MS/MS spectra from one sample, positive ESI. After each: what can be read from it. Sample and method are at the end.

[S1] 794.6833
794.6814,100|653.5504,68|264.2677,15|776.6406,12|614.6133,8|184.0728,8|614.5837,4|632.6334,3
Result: Tentative composition C48H92NO7+. A better scan would help confirm this. Retention time: 7.3 min.

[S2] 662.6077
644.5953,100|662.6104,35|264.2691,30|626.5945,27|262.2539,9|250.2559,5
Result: Likely inorganic or metal-containing ion. A better scan would help confirm this. Confidence 0.75. Retention time: 7.4 min.

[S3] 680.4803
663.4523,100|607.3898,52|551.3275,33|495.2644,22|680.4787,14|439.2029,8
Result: [M+NH4]+ of C42H63O4P; best candidate, uncertain: Tris(2,4-di-tert-butylphenyl)phosphate, CC(C)(C)c1ccc(OP(=O)(Oc2ccc(C(C)(C)C)cc2C(C)(C)C)Oc2ccc(C(C)(C)C)cc2C(C)(C)C)c(C(C)(C)C)c1. Class: Organic phosphoric acids and derivatives. Confidence 0.61. Retention time: 7.6 min.
Ranked candidates for C42H63O4P [M+NH4]+: Tris(2,4-di-tert-butylphenyl)phosphate, CC(C)(C)c1ccc(OP(=O)(Oc2ccc(C(C)(C)C)cc2C(C)(C)C)Oc2ccc(C(C)(C)C)cc2C(C)(C)C)c(C(C)(C)C)c1 (61%); tris(3,5-ditert-butylphenyl) phosphate, CC(C)(C)c1cc(OP(=O)(Oc2cc(C(C)(C)C)cc(C(C)(C)C)c2)Oc2cc(C(C)(C)C)cc(C(C)(C)C)c2)cc(C(C)(C)C)c1 (4%); something else (35%)
Fragment ions: 439.2029 C26H32O4P+; 495.2644 C30H40O4P+; 551.3275 C34H48O4P+; 607.3898 C38H56O4P+ (C4H11N lost); 663.4523 C42H64O4P+ (NH3 lost); 680.4787 C42H67NO4P+ (precursor)

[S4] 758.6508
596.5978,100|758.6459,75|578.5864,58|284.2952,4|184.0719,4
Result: Probably HexCer 38:0;O2, C44H87NO8, as [M+H]+. Confidence 0.85. Retention time: 7.6 min.
Fragment ions: 284.2952 C18H38NO+; 578.5864 C38H76NO2+; 596.5978 C38H78NO3+; 758.6459 C44H88NO8+ (precursor)

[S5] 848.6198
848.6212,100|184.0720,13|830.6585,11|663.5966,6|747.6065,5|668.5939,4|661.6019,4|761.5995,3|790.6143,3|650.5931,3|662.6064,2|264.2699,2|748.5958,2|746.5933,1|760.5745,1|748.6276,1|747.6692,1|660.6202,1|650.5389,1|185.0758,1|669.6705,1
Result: Tentative composition C49H87NO8P+. A better scan would help confirm this. Confidence 0.67. Retention time: 7.1 min.
Fragment ions: 184.0720 C5H15NO4P+; 264.2699 C18H34N+; 662.6064 C42H80NO4+; 668.5939 C44H78NO3+; 748.5958 C45H83NO5P+; 748.6276 C49H82NO4+ (H5O4P lost); 848.6212 C49H87NO8P+ (precursor)

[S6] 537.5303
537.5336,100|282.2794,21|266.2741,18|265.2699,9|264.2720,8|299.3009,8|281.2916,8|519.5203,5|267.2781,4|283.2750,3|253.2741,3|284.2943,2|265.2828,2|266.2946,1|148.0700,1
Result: Tentative composition C34H69N2O2+. Retention time: 7.1 min.

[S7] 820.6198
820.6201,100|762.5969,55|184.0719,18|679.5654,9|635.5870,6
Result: Tentative composition C48H87NO7P+. Retention time: 7.1 min.

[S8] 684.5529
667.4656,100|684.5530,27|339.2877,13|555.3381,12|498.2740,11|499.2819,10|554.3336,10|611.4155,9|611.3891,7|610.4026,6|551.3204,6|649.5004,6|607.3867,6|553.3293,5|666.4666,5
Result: Tentative composition C43H74NO5+. Much of the strong signal is not assigned to this ion. Retention time: 7.6 min.

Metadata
Run type: pooled QC
Title: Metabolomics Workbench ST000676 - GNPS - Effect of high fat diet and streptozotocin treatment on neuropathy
